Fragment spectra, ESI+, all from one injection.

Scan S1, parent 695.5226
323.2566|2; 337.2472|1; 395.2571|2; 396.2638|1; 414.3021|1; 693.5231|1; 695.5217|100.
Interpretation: Best ion formula, uncertain: C42H72NaO6+. This scan alone may not settle the call. Confidence 0.83. Retention 9.4 min.

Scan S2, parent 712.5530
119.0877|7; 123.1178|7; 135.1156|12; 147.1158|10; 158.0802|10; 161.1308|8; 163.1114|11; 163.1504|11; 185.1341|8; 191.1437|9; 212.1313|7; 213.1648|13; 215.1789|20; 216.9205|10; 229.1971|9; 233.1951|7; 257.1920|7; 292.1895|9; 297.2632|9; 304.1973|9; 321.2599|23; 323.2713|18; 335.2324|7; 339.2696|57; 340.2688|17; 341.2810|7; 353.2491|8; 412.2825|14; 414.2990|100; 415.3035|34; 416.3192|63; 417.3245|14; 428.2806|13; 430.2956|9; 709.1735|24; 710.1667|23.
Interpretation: Best ion formula, uncertain: C44H74NO6+. Confidence 0.80. Retention 9.4 min.
Chance of each structure for C44H73NO6 [M+H]+: CCCCCC=CCC=CCCCCCCCC(=O)OC1CCC2(C)C(CCC3C2CC(O)C2(C)C(C(C)CCC(=O)NCC(=O)O)CCC32)C1, p=0.23; other, p=0.77

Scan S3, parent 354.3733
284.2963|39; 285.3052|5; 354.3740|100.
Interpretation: Likely amylamine-C18:0, CCCCCCCCCCCCCCCCCC(=O)NCCCCC or a close isomer (C23H47NO, [M+H]+). This scan alone may not settle the call. Confidence 0.77. Retention 9.4 min.
Chance of each structure for C23H47NO [M+H]+: amylamine-C18:0, CCCCCCCCCCCCCCCCCC(=O)NCCCCC, p=0.36; N-(3-methylbutyl)octadecanamide, CCCCCCCCCCCCCCCCCC(=O)NCCC(C)C, p=0.07; N-octadecylpentanamide, CCCCCCCCCCCCCCCCCCNC(=O)CCCC, p=0.04; N-pentan-3-yloctadecanamide, CCCCCCCCCCCCCCCCCC(=O)NC(CC)CC, p=0.03; other, p=0.50

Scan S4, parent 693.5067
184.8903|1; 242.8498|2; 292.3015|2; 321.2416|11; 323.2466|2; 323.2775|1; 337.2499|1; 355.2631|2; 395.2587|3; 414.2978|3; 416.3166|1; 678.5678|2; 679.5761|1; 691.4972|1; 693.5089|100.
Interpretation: C42H70NaO6+; most likely C42H70O6 as [M+Na]+. No structure assigned. This ion alone may not settle the call. Confidence 0.89. Retention 9.4 min.

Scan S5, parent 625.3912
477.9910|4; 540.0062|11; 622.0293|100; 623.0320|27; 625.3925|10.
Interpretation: Best ion formula, uncertain: C32H58NaO10+. This ion alone may not settle the call. Some main peaks are unassigned, so the spectrum may be mixed. Retention 9.4 min.

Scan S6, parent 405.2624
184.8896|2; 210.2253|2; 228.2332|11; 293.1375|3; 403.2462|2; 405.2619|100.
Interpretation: Best ion formula, uncertain: C22H38NaO5+. This scan alone may not settle the call. Retention 9.5 min.

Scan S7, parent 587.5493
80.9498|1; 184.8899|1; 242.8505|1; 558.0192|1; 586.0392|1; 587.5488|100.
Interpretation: Composition C36H72N2NaO2+; not identified further. This ion alone may not settle the call. Retention 9.5 min.

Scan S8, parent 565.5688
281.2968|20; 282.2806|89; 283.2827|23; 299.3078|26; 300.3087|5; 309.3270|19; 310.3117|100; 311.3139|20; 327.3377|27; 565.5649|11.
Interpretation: Likely N-[2-(hexadecanoylamino)ethyl]octadecanamide, CCCCCCCCCCCCCCCCCC(=O)NCCNC(=O)CCCCCCCCCCCCCCC or a close isomer (C36H72N2O2, [M+H]+). Confidence 0.73. Retention 9.5 min.
Chance of each structure for C36H72N2O2 [M+H]+: N-[2-(hexadecanoylamino)ethyl]octadecanamide, CCCCCCCCCCCCCCCCCC(=O)NCCNC(=O)CCCCCCCCCCCCCCC, p=0.73; other, p=0.27

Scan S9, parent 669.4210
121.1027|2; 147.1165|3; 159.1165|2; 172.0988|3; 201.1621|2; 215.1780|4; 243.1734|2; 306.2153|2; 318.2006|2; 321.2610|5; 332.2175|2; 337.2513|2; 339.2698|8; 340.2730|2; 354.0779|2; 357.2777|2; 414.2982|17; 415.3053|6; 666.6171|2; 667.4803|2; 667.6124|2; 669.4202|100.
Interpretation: Best ion formula, uncertain: C34H62NaO11+. This ion alone may not settle the call. Confidence 0.57. Retention 9.5 min.

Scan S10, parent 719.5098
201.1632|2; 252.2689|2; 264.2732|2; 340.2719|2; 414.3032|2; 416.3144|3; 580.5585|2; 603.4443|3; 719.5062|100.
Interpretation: Composition C40H72NaO9+; not identified further. This ion alone may not settle the call. Retention 9.5 min.

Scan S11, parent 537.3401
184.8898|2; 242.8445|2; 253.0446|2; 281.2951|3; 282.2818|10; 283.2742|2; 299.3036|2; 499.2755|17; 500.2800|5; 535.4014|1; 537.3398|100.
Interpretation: Best ion formula, uncertain: C28H50NaO8+. This ion alone may not settle the call. Retention 9.6 min.

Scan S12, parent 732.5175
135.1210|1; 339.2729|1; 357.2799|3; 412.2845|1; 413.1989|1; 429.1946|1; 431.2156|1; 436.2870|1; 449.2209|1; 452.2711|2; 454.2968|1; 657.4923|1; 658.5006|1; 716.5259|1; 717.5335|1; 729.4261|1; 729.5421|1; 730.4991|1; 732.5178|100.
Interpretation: Best ion formula, uncertain: C44H71NNaO6+. This scan alone may not settle the call. Retention 9.6 min.

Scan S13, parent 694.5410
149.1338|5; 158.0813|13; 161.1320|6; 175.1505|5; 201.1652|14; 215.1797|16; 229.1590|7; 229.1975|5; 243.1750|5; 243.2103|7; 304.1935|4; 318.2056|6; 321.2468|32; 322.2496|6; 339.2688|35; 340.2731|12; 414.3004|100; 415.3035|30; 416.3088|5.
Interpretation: [M+H-H2O]+ of C44H73NO6; a weak lead is CCCCCC=CCC=CCCCCCCCC(=O)OC1CCC2(C)C(CCC3C2CC(O)C2(C)C(C(C)CCC(=O)NCC(=O)O)CCC32)C1 or something close to it. Confidence 0.58. Retention 9.6 min.
Chance of each structure for C44H73NO6 [M+H-H2O]+: CCCCCC=CCC=CCCCCCCCC(=O)OC1CCC2(C)C(CCC3C2CC(O)C2(C)C(C(C)CCC(=O)NCC(=O)O)CCC32)C1, p=0.58; other, p=0.42

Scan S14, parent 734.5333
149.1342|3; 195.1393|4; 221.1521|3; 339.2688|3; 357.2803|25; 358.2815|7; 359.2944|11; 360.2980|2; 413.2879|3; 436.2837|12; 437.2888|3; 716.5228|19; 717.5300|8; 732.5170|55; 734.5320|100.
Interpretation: Mass differences fit H2O to 716.5228. Best ion formula, uncertain: C44H73NNaO6+. Likely class: Steroids and steroid derivatives. This scan alone may not settle the call. Confidence 0.81. Retention 9.6 min.

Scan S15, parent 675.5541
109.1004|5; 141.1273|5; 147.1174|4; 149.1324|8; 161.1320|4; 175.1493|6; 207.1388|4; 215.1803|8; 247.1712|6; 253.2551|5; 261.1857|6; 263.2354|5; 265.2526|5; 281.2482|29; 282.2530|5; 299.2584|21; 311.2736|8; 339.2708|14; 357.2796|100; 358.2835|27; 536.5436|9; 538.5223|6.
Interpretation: C42H75O6+; most likely C42H74O6 as [M+H]+. No structure assigned. This scan alone may not settle the call. Confidence 0.83. Retention 9.6 min.
Chance of each structure for C42H74O6 [M+H]+: CCCCCCC(O)CCCCCCCCCCC(=O)OC1CCC2(C)C(CCC3C2CC(O)C2(C)C(C(C)CCC(=O)O)CCC32)C1 (in silico), p=0.07; CCCCCCC(O)CCCCCCCCCCC(=O)OC1CCC2(C)C(C1)CC(O)C1C2CCC2(C)C(C(C)CCC(=O)O)CCC12 (in silico), p=0.05; other, p=0.88

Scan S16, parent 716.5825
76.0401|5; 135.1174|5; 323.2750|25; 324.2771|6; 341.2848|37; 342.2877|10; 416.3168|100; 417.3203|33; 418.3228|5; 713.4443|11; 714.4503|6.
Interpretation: C44H78NO6+; most likely C44H77NO6 as [M+H]+. No structure assigned. Likely class: Steroids and steroid derivatives. Confidence 0.89. Retention 9.6 min.
Chance of each structure for C44H77NO6 [M+H]+: CCCCCCC(O)CCCCCCCCCCC(=O)OC1CCC2(C)C(CCC3C2CCC2(C)C(C(C)CCC(=O)NCC(=O)O)CCC32)C1 (in silico), p=0.17; other, p=0.83

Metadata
Species: Homo sapiens
Mass spectrometer: maXis
Preparation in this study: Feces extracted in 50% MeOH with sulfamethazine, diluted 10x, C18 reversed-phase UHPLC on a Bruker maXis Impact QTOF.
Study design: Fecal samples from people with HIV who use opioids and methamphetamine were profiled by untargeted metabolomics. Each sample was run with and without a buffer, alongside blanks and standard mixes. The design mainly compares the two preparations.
Sample: treatment: with buffer; material: feces; extract: 50% methanol; method: C18 RP-UHPLC, Bruker maXis Impact; clinical group: HIV infection with opioid and methamphetamine addiction
Study: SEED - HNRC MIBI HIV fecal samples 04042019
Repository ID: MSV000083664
